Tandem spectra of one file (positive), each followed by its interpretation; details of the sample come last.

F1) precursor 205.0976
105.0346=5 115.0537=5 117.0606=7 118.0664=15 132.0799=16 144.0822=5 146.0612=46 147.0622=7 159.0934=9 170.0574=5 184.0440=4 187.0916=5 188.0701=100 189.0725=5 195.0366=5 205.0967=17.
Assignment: [M+H]+ of C11H12N2O2, probably Tryptophan, NC(Cc1c[nH]c2ccccc12)C(=O)O. Likely class: Indoles and derivatives. This scan alone may not settle the call. Retention time: 51 s.
Annotated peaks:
- m/z 205.0967 C11H13N2O2+ precursor
- m/z 188.0701 C11H10NO2+ loss of NH3
- m/z 132.0799 C9H10N+ loss of C2H3NO2
- m/z 115.0537 C9H7+ loss of C2H6N2O2
Structure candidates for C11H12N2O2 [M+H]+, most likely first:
- 0.87 Tryptophan, NC(Cc1c[nH]c2ccccc12)C(=O)O
- 0.13 not listed

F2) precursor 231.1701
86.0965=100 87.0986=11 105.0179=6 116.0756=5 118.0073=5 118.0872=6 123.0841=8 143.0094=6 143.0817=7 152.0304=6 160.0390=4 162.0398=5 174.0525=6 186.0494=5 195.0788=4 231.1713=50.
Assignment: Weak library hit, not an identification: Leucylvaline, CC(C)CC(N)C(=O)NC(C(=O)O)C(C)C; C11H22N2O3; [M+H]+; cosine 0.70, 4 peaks. Low-mass fragments fit 86.0965 C5H12N+. Possible markers: 86.0965 (leucine or isoleucine immonium). Retention time: 44 s.

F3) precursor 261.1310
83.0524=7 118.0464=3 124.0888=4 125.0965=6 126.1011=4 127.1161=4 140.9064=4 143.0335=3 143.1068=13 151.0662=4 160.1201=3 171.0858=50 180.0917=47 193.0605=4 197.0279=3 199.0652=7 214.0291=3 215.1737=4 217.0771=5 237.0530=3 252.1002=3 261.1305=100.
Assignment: Ion formula probably C10H22NaO6+. Another ion of the same compound would help confirm this. Retention time: 55 s.

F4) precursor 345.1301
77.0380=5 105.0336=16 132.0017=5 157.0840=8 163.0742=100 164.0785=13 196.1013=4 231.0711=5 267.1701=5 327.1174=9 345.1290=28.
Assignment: Ion formula probably C17H22NaO6+. This scan alone may not settle the call. Retention time: 50 s.
Annotated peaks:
- m/z 345.1290 C17H22NaO6+ precursor
- m/z 163.0742 C10H11O2+
- m/z 157.0840 C6H14NaO3+
- m/z 105.0336 C7H5O+
- m/z 77.0380 C6H5+

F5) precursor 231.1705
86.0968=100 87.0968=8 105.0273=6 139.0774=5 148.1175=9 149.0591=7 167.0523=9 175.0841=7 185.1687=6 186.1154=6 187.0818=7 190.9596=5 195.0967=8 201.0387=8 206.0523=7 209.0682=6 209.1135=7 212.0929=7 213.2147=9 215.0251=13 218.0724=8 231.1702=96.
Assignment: Ion C11H23N2O3+, likely [M+H]+ of C11H22N2O3; structure open. Likely class: Carboxylic acids and derivatives. Retention time: 46 s.
Annotated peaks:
- m/z 231.1702 C11H23N2O3+ precursor
- m/z 86.0968 C5H12N+

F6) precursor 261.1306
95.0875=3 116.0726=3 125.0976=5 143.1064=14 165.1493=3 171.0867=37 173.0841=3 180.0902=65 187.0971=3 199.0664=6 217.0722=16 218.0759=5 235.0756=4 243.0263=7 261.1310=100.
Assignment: Ion formula probably C10H22NaO6+. Another ion of the same compound would help confirm this. Retention time: 56 s.

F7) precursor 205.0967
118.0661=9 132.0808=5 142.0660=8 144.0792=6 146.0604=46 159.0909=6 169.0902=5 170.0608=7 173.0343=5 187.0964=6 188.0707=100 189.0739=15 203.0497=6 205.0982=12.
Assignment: [M+H]+ of C11H12N2O2, probably Tryptophan, NC(Cc1c[nH]c2ccccc12)C(=O)O. Likely class: Indoles and derivatives. This scan alone may not settle the call. Retention time: 52 s.
Annotated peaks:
- m/z 205.0982 C11H13N2O2+ precursor
- m/z 188.0707 C11H10NO2+ loss of NH3
- m/z 159.0909 C10H11N2+ tryptophan immonium
- m/z 146.0604 C9H8NO+ loss of C2H5NO
- m/z 132.0808 C9H10N+ loss of C2H3NO2
Structure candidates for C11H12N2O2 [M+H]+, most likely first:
- 0.87 Tryptophan, NC(Cc1c[nH]c2ccccc12)C(=O)O
- 0.13 not listed

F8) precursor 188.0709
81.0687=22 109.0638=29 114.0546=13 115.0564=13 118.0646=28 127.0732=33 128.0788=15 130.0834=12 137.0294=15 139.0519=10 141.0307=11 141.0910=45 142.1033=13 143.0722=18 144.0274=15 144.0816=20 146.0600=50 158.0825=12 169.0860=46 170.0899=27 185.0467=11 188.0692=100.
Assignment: Ion formula C11H10NO2+; adduct and structure open. This scan alone may not settle the call. Retention time: 50 s.

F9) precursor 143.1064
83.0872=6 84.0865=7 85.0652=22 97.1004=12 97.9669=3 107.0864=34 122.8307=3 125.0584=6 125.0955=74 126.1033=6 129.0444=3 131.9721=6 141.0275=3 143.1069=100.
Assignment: Ion C8H15O2+, likely [M+H]+ of C8H14O2; structure open. This scan alone may not settle the call. Retention time: 53 s.
Annotated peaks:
- m/z 143.1069 C8H15O2+ precursor
- m/z 125.0955 C8H13O+ loss of H2O
- m/z 97.1004 C7H13+ loss of CH2O2
- m/z 85.0652 C5H9O+ loss of C3H6O

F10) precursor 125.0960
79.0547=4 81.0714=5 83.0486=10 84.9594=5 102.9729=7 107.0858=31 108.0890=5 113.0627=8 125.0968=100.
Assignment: Ion C8H13O+, likely [M+H]+ of C8H12O; structure open. This scan alone may not settle the call. Retention time: 55 s.
Annotated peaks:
- m/z 125.0968 C8H13O+ precursor
- m/z 107.0858 C8H11+ loss of H2O
- m/z 83.0486 C5H7O+ loss of C3H6
- m/z 79.0547 C6H7+ loss of C2H6O
Structure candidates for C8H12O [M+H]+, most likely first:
- 0.04 3-propan-2-ylidenecyclopentan-1-one, CC(C)=C1CCC(=O)C1
- 0.04 3,5-Dimethyl-2-cyclohexen-1-one, CC1=CC(=O)CC(C)C1
- 0.04 2,4-dimethylcyclohex-2-en-1-one, CC1=CC(C)CCC1=O
- 0.03 1-(5-methylcyclopenten-1-yl)ethanone, CC(=O)C1=CCCC1C
- 0.03 2,3-Dimethyl-2-cyclohexen-1-one, CC1=C(C)C(=O)CCC1
- 0.82 not listed

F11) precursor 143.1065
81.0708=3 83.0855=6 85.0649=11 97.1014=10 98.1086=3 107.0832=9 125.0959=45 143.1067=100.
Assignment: Ion C8H15O2+, likely [M+H]+ of C8H14O2; structure open. Retention time: 54 s.
Annotated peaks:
- m/z 143.1067 C8H15O2+ precursor
- m/z 125.0959 C8H13O+ loss of H2O
- m/z 97.1014 C7H13+ loss of CH2O2
- m/z 85.0649 C5H9O+ loss of C3H6O
- m/z 83.0855 C6H11+ loss of C2H4O2

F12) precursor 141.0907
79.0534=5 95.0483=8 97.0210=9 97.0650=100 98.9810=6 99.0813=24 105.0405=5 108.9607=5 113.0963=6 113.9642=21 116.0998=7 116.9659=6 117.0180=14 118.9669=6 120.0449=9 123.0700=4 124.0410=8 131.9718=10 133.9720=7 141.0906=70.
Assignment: Ion formula C8H13O2+; adduct and structure open. This scan alone may not settle the call. Retention time: 44 s.
Annotated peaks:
- m/z 141.0906 C8H13O2+ precursor
- m/z 113.0963 C7H13O+ loss of CO
- m/z 97.0650 C6H9O+ loss of C2H4O
- m/z 95.0483 C6H7O+ loss of C2H6O
- m/z 79.0534 C6H7+ loss of C2H6O2

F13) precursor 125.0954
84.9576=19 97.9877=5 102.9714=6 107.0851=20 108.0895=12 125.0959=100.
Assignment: Precursor loses H2O to 107.0851. Low-mass fragments fit 107.0851 C8H11+. Retention time: 54 s.

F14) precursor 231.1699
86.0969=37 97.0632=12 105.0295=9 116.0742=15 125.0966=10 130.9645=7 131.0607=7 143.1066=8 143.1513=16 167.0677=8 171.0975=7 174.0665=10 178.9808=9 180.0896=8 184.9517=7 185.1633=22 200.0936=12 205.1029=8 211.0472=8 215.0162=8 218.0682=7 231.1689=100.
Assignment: Ion formula probably C11H23N2O3+. Retention time: 54 s.

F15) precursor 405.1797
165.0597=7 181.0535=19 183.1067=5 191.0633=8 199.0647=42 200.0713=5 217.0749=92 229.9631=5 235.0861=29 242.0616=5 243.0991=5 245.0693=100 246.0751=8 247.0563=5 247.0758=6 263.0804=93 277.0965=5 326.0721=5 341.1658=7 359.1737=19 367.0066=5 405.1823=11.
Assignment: Ion formula probably C24H25N2O4+. This scan alone may not settle the call. Retention time: 56 s.
Annotated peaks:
- m/z 405.1823 C24H25N2O4+ precursor
- m/z 359.1737 C23H23N2O2+ loss of CH2O2
- m/z 277.0965 C17H13N2O2+
- m/z 263.0804 C16H11N2O2+
- m/z 245.0693 C16H9N2O+
- m/z 235.0861 C15H11N2O+
- m/z 217.0749 C15H9N2+

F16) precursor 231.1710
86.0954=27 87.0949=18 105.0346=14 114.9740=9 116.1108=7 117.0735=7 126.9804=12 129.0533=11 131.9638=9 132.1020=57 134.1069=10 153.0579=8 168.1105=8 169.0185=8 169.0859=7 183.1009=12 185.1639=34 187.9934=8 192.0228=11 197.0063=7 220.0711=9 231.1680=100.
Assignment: Ion formula C11H23N2O3+; adduct and structure open. This scan alone may not settle the call. Retention time: 53 s.

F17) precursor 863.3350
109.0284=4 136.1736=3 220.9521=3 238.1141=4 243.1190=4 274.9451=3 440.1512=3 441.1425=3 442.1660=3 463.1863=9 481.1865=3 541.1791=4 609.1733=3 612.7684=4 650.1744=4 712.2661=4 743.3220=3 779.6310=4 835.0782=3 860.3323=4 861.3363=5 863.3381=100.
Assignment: Ion formula probably C33H60NaO24+. Another ion of the same compound would help confirm this. Retention time: 46 s.

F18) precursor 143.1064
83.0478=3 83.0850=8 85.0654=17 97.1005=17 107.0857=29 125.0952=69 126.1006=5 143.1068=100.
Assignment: Ion C8H15O2+, likely [M+H]+ of C8H14O2; structure open. Retention time: 55 s.
Annotated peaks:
- m/z 143.1068 C8H15O2+ precursor
- m/z 125.0952 C8H13O+ loss of H2O
- m/z 107.0857 C8H11+ loss of 2 H2O
- m/z 97.1005 C7H13+ loss of CH2O2
- m/z 85.0654 C5H9O+ loss of C3H6O
- m/z 83.0850 C6H11+ loss of C2H4O2

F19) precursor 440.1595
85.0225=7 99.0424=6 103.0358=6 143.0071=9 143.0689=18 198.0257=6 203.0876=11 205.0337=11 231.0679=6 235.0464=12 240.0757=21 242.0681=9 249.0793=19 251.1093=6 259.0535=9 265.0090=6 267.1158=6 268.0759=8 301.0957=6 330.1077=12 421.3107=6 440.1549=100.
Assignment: Unknown. Retention time: 44 s.

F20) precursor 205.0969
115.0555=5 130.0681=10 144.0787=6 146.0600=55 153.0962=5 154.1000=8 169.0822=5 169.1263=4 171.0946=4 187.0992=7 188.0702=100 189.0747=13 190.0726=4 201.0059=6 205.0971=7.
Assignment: [M+H]+ of C11H12N2O2, probably Tryptophan, NC(Cc1c[nH]c2ccccc12)C(=O)O. Likely class: Indoles and derivatives. This scan alone may not settle the call. Retention time: 50 s.
Annotated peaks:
- m/z 205.0971 C11H13N2O2+ precursor
- m/z 188.0702 C11H10NO2+ loss of NH3
- m/z 146.0600 C9H8NO+ loss of C2H5NO
Structure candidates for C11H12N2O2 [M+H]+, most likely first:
- 0.87 Tryptophan, NC(Cc1c[nH]c2ccccc12)C(=O)O
- 0.13 not listed

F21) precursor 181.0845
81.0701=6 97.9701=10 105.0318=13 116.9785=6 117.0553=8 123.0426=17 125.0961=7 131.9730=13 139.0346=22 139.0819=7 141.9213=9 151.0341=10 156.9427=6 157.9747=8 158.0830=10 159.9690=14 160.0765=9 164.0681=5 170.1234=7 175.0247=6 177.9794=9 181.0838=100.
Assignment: Low-mass fragments fit 125.0961 C8H13O+, 81.0701 C6H9+. Retention time: 47 s.

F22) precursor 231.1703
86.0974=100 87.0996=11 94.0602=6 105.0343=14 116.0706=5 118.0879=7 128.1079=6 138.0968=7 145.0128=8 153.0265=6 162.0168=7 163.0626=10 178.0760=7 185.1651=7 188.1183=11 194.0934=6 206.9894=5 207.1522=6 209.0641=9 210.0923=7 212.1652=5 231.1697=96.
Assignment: Ion C11H23N2O3+, likely [M+H]+ of C11H22N2O3; structure open. Retention time: 43 s.

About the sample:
Species: Homo sapiens
MS platform: maXis
Preparation in this study: Fecal extraction by standard SOP; Dionex UHPLC with Kinetex C18 column (50x2.1 mm), water/acetonitrile with 0.1% formic acid gradient, 13 min; Bruker maXis Impact HD qTOF, m/z 80-2000, data-dependent MS/MS.
Sample: material: feces
Data set: Danone fermentation study
